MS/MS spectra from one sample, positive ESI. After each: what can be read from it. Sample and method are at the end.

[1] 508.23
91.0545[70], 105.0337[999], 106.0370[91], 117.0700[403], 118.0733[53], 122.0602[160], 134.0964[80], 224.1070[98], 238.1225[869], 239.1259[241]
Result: Likely Asperphenamate, O=C(NC(COC(=O)C(Cc1ccccc1)NC(=O)c1ccccc1)Cc1ccccc1)c1ccccc1 (C32H30N2O4, [M+H]+). Class: Carboxylic acids and derivatives. What was isolated is the M+1 isotope of that ion. Estimated probability 0.88. RT = 324 s

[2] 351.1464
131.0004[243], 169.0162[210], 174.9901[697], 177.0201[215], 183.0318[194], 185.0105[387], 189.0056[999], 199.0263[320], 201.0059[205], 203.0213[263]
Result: No annotation. RT = 321 s

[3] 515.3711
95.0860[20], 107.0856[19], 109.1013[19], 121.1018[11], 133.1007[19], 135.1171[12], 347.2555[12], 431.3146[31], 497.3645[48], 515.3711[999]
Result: Small ions: 109.1013 C8H13+, 107.0856 C8H11+, 95.0860 C7H11+. RT = 322 s

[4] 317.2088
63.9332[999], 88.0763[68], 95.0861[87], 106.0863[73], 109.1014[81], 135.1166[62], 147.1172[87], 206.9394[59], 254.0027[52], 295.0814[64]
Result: Small ions: 109.1014 C8H13+, 106.0863 C4H12NO2+, 95.0861 C7H11+, 88.0763 C4H10NO+. RT = 321 s

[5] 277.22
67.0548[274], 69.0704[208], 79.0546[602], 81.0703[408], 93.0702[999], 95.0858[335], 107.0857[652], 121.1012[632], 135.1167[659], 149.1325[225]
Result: Small ions: 69.0704 C5H9+, 67.0548 C5H7+. RT = 328 s

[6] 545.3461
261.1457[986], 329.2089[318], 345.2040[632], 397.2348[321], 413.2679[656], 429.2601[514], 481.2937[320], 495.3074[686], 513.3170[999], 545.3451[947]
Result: Unknown. RT = 325 s

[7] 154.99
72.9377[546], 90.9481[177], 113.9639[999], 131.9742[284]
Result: Reads as inorganic or metal-containing ion. Estimated probability 0.80. RT = 323 s

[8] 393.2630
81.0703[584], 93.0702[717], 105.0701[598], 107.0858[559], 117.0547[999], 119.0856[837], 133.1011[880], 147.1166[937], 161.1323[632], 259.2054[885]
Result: Small ions: 161.1323 C12H17+, 119.0856 C9H11+, 117.0547 C5H9O3+, 107.0858 C8H11+, 105.0701 C8H9+, 93.0702 C7H9+, 81.0703 C6H9+. RT = 332 s

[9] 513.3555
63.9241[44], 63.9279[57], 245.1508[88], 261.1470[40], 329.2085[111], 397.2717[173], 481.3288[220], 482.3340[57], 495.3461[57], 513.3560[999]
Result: Unknown. RT = 330 s

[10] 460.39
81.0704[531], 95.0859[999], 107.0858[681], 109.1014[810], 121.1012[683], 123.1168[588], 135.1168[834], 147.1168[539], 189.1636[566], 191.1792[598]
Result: Small ions: 123.1168 C9H15+, 109.1014 C8H13+, 107.0858 C8H11+, 95.0859 C7H11+, 81.0704 C6H9+. RT = 330 s

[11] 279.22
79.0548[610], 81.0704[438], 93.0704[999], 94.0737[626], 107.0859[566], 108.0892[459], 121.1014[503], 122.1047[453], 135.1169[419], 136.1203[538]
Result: Small ions: 79.0548 C6H7+. RT = 321 s

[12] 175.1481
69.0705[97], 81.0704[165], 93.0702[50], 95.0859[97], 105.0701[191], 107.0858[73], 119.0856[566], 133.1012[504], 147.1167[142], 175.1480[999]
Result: Small ions: 119.0856 C9H11+, 107.0858 C8H11+, 105.0701 C8H9+, 95.0859 C7H11+, 93.0702 C7H9+, 81.0704 C6H9+, 69.0705 C5H9+. RT = 332 s

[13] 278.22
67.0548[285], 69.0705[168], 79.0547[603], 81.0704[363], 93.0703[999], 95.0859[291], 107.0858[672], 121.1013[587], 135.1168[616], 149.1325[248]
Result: The ion is C18H29O2+. What was isolated is the M+1 isotope of that ion. Estimated probability 0.92. RT = 323 s

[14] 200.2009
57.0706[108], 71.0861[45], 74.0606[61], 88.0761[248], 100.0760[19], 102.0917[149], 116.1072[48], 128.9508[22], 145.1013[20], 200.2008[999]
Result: Small ions: 116.1072 C6H14NO+, 102.0917 C5H12NO+, 100.0760 C5H10NO+, 88.0761 C4H10NO+, 74.0606 C3H8NO+, 71.0861 C5H11+, 57.0706 C4H9+. RT = 323 s

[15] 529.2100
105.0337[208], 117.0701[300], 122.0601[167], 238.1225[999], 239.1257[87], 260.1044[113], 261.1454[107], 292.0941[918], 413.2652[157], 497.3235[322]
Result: Small ions: 122.0601 C7H8NO+, 117.0701 C9H9+. RT = 323 s

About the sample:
Organism: Euphorbiaceae
Instrument: Q-Exactive Plus
Preparation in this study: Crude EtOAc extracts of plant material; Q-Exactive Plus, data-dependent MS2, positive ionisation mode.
Run details: material: plant crude extract; method: Q-Exactive Plus, ddMS2, positive mode; setting: New Caledonia; extract: ethyl acetate
Data set: New Caledonian Euphorbiaceae part1
Accession: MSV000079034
